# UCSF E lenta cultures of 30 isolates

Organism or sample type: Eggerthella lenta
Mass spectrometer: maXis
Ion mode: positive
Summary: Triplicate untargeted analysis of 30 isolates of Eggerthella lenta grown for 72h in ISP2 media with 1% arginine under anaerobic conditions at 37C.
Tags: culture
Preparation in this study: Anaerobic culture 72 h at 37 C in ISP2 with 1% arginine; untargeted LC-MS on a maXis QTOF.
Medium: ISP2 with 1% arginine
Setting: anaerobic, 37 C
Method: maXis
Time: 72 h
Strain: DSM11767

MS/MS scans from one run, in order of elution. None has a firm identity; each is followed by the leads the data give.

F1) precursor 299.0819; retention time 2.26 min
{"m_z": [75.0267, 84.0813, 86.0970, 97.0291, 110.0708, 129.1032, 137.0468, 145.0328, 163.0438, 244.1652], "RelativeIntensity": [25, 26, 52, 15, 14, 29, 26, 54, 100, 13], "ion": ["C3H7S+", "C5H10N+", "C5H12N+", "C5H5O2+", "C5H8N3+", "", "C5H5N4O+ (piece *n1cnc2c(=O)[nH]cnc21)", "C6H9O2S+", "C6H11O3S+ (piece *C1OC(CSC)C(O)C1O)", ""]}
Which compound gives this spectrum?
Likely 5'-Methylthioinosine, CSCC1OC(n2cnc3c(=O)[nH]cnc32)C(O)C1O (C11H14N4O4S, [M+H]+). Confidence 0.75.
Structure candidates for C11H14N4O4S [M+H]+, most likely first: 5'-Methylthioinosine, CSCC1OC(n2cnc3c(=O)[nH]cnc32)C(O)C1O 75%; not listed 25%

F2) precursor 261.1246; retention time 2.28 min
{"m_z": [84.0816, 86.0973, 107.0502, 110.0713, 120.0819, 129.1033, 136.0767, 154.0739, 155.0832, 261.1255], "RelativeIntensity": [48, 37, 22, 16, 18, 34, 46, 18, 14, 100], "ion": ["C5H10N+", "C5H12N+", "C7H7O+", "", "C8H10N+", "C6H13N2O+", "C8H10NO+", "C7H10N2O2+•", "", "precursor"]}
Which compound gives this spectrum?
Tentatively cyclo(tyrosyl-prolyl), O=C1NC(Cc2ccc(O)cc2)C(=O)N2CCCC12 or a related isomer (C14H16N2O3, [M+H]+). Likely class: Carboxylic acids and derivatives. Confidence 0.66.
Structure candidates for C14H16N2O3 [M+H]+, most likely first: cyclo(tyrosyl-prolyl), O=C1NC(Cc2ccc(O)cc2)C(=O)N2CCCC12 66%; not listed 34%

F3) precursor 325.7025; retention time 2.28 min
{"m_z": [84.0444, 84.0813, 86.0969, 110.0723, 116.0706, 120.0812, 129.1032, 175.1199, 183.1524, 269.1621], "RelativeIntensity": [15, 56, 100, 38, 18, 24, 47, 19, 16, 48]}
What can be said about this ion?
Small ions: 120.0812 C8H10N+, 116.0706 C5H10NO2+, 86.0969 C5H12N+, 84.0813 C5H10N+, 84.0444 C4H6NO+. No confident formula. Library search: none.

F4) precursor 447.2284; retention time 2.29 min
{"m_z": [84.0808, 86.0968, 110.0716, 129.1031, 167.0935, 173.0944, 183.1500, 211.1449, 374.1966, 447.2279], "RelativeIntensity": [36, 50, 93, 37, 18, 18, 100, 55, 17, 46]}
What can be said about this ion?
Small ions: 129.1031 C6H13N2O+, 86.0968 C5H12N+, 84.0808 C5H10N+. No confident formula. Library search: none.

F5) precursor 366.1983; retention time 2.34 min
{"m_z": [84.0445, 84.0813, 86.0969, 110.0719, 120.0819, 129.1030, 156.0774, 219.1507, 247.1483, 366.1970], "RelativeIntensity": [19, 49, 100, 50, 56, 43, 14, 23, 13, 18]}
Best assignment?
Small ions: 120.0819 C8H10N+, 86.0969 C5H12N+, 84.0813 C5H10N+, 84.0445 C4H6NO+. No confident formula. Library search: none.

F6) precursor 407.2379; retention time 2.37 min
{"m_z": [84.0814, 86.0969, 110.0716, 120.0814, 129.1031, 136.0629, 137.0646, 230.1404, 323.1991, 371.2200], "RelativeIntensity": [64, 87, 37, 35, 69, 100, 69, 32, 60, 32], "ion": ["C5H10N+", "C5H12N+", "", "C8H10N+", "C6H13N2O+", "C7H8N2O+•", "", "C11H20NO4+", "C17H27N2O4+ (CH8O4 lost)", "C18H31N2O6+ (2 H2O lost)"]}
What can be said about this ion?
Ion formula probably C18H35N2O8+. This scan alone may not settle the call. Confidence 0.66.

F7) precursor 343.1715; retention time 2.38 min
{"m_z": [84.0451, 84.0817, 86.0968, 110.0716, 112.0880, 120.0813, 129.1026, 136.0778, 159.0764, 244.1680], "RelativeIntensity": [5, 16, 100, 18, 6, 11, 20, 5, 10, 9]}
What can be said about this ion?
Small ions: 120.0813 C8H10N+, 86.0968 C5H12N+, 84.0817 C5H10N+. No confident formula. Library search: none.

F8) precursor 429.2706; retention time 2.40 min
{"m_z": [84.0811, 86.0968, 110.0721, 120.0809, 129.1031, 159.0910, 199.1817, 203.1034, 215.1401, 217.1206], "RelativeIntensity": [35, 81, 25, 25, 39, 11, 13, 100, 16, 12], "ion": ["C5H10N+", "C5H12N+", "C5H8N3+", "C8H10N+", "C6H13N2O+", "", "C11H23N2O+", "C8H15N2O4+", "C10H19N2O3+", "C9H17N2O4+"]}
Which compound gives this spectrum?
Likely formula C20H36N4O6 ([M+H]+, ion C20H37N4O6+). Likely class: Polypeptides. This scan alone may not settle the call. Confidence 0.90.

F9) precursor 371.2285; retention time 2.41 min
{"m_z": [84.0812, 86.0968, 110.0713, 120.0811, 129.1030, 143.1192, 169.1341, 201.1245, 215.1405, 226.1563], "RelativeIntensity": [60, 100, 30, 22, 100, 50, 38, 76, 84, 25], "ion": ["C5H10N+", "C5H12N+", "C5H8N3+", "C8H10N+", "C6H13N2O+", "C7H15N2O+", "C9H17N2O+", "C9H17N2O3+", "C10H19N2O3+", "C11H20N3O2+"]}
Which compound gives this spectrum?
Likely formula C17H30N4O5 ([M+H]+, ion C17H31N4O5+). Confidence 0.77.

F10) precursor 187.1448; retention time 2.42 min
{"m_z": [84.0810, 85.0840, 86.0968, 87.1000, 129.1034, 132.1037, 134.0818, 147.1135, 187.1447], "RelativeIntensity": [70, 5, 100, 6, 26, 6, 3, 11, 8], "ion": ["C5H10N+", "", "C5H12N+", "", "C6H13N2O+ (C3H6O lost)", "", "", "C6H15N2O2+ (C3H4 lost)", "precursor"]}
Best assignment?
Likely formula C9H18N2O2 ([M+H]+, ion C9H19N2O2+). Confidence 0.82.

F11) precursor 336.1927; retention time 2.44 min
{"m_z": [84.0806, 86.0968, 120.0813, 121.0843, 129.1040, 157.1341, 223.1090, 233.1659, 234.1685, 261.1611], "RelativeIntensity": [12, 99, 100, 8, 13, 8, 50, 58, 9, 19], "ion": ["C5H10N+", "C5H12N+", "C8H10N+", "", "", "C8H17N2O+", "C11H15N2O3+", "C14H21N2O+", "", "C15H21N2O2+ (C2H5NO2 lost)"]}
What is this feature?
Tentatively Leu-Phe-Gly, CC(C)CC(N)C(=O)NC(Cc1ccccc1)C(=O)NCC(=O)O or a related isomer (C17H25N3O4, [M+H]+). Confidence 0.52.
Structure candidates for C17H25N3O4 [M+H]+, most likely first: Leu-Phe-Gly, CC(C)CC(N)C(=O)NC(Cc1ccccc1)C(=O)NCC(=O)O 38%; Ile-Phe-Gly, CCC(C)C(N)C(=O)NC(Cc1ccccc1)C(=O)NCC(=O)O 7%; not listed 55%

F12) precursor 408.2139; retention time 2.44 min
{"m_z": [84.0811, 86.0967, 110.0721, 120.0813, 129.1027, 230.1394, 233.1658, 261.1586, 323.1969, 371.2197], "RelativeIntensity": [23, 85, 14, 100, 21, 14, 85, 35, 28, 22], "ion": ["C5H10N+", "C5H12N+", "C5H8N3+", "C8H10N+", "C6H13N2O+", "C11H20NO4+", "C14H21N2O+", "", "C17H27N2O4+ (C3H3NO2 lost)", ""]}
Identity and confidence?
Likely formula C20H29N3O6 ([M+H]+, ion C20H30N3O6+). Likely class: Polypeptides. Confidence 0.94.
Structure candidates for C20H29N3O6 [M+H]+, most likely first: Leu-Phe-Glu, CC(C)CC(N)C(=O)NC(Cc1ccccc1)C(=O)NC(CCC(=O)O)C(=O)O 28%; Ile-Phe-Glu, CCC(C)C(N)C(=O)NC(Cc1ccccc1)C(=O)NC(CCC(=O)O)C(=O)O 17%; not listed 55%

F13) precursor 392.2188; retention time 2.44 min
{"m_z": [84.0810, 86.0968, 120.0811, 129.1030, 183.1502, 184.1532, 211.1454, 212.1488, 295.1658, 392.2192], "RelativeIntensity": [10, 44, 16, 11, 100, 9, 63, 8, 15, 33], "ion": ["C5H10N+", "C5H12N+", "C8H10N+", "C6H13N2O+", "C10H19N2O+", "", "C11H19N2O2+", "", "C15H23N2O4+ (C5H7NO lost)", "precursor"]}
Best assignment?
Tentatively Pro-Leu-Tyr, CC(C)CC(NC(=O)C1CCCN1)C(=O)NC(Cc1ccc(O)cc1)C(=O)O or a related isomer (C20H29N3O5, [M+H]+). Confidence 0.51.
Structure candidates for C20H29N3O5 [M+H]+, most likely first: Pro-Leu-Tyr, CC(C)CC(NC(=O)C1CCCN1)C(=O)NC(Cc1ccc(O)cc1)C(=O)O 13%; Pro-Ile-Tyr, CCC(C)C(NC(=O)C1CCCN1)C(=O)NC(Cc1ccc(O)cc1)C(=O)O 7%; not listed 80%

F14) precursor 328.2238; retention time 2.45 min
{"m_z": [84.0812, 86.0970, 116.0717, 120.0814, 129.1024, 185.1676, 211.1454, 215.1410, 229.1558, 328.2241], "RelativeIntensity": [54, 100, 64, 42, 38, 37, 33, 98, 68, 46], "ion": ["C5H10N+", "C5H12N+", "C5H10NO2+", "C8H10N+", "C6H13N2O+", "", "C11H19N2O2+", "C10H19N2O3+", "C11H21N2O3+ (C5H9NO lost)", "precursor"]}
What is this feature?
Likely formula C16H29N3O4 ([M+H]+, ion C16H30N3O4+). This scan alone may not settle the call. Confidence 0.93.
Structure candidates for C16H29N3O4 [M+H]+, most likely first: Val-Leu-Pro, CC(C)CC(NC(=O)C(N)C(C)C)C(=O)N1CCCC1C(=O)O 4%; Leu-Val-Pro, CC(C)CC(N)C(=O)NC(C(=O)N1CCCC1C(=O)O)C(C)C 4%; Val-Ile-Pro, CCC(C)C(NC(=O)C(N)C(C)C)C(=O)N1CCCC1C(=O)O 3%; Ile-Val-Pro, CCC(C)C(N)C(=O)NC(C(=O)N1CCCC1C(=O)O)C(C)C 3%; not listed 86%

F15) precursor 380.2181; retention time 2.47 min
{"m_z": [84.0815, 86.0967, 110.0716, 120.0816, 129.1028, 136.0767, 223.1093, 233.1668, 235.1467, 261.1589], "RelativeIntensity": [32, 91, 20, 100, 34, 79, 23, 62, 39, 19], "ion": ["C5H10N+", "C5H12N+", "C5H8N3+", "C8H10N+", "C6H13N2O+", "C8H10NO+", "C11H15N2O3+", "C14H21N2O+", "", ""]}
Which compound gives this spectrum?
Tentatively Leu-Phe-Thr, CC(C)CC(N)C(=O)NC(Cc1ccccc1)C(=O)NC(C(=O)O)C(C)O or a related isomer (C19H29N3O5, [M+H]+). Confidence 0.52.
Structure candidates for C19H29N3O5 [M+H]+, most likely first: Leu-Phe-Thr, CC(C)CC(N)C(=O)NC(Cc1ccccc1)C(=O)NC(C(=O)O)C(C)O 10%; not listed 90%
